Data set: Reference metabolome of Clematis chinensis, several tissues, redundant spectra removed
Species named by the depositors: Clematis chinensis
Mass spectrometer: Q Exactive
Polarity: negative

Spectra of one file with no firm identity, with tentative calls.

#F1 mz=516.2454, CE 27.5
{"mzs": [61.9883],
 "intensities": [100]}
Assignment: Ion formula probably C24H38NO11-.

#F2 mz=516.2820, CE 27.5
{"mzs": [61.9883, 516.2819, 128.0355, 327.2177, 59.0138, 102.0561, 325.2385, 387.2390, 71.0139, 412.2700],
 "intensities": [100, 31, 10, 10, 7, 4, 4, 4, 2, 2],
 "label": ["", "C25H42NO10- precursor", "C5H6NO3-", "C18H31O5- loss of C7H11NO5", "C2H3O2-", "C4H8NO2-", "", "", "", ""]}
Assignment: Ion formula probably C25H42NO10-.

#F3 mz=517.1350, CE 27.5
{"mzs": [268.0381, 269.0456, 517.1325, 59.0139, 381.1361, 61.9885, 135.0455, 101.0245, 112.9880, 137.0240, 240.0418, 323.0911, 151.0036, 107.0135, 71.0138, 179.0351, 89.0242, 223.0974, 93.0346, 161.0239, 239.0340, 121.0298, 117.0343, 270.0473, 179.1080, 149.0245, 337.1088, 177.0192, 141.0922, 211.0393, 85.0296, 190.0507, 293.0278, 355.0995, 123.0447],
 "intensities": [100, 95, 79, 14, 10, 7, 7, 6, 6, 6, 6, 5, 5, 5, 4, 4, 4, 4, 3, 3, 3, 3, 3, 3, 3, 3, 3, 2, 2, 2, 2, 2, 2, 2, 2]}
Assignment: Small ions: 101.0245 C4H5O3-, 59.0139 C2H3O2-. Ranked ion formulas (unconfirmed): C17H31N2O12P2-, score 0.22.
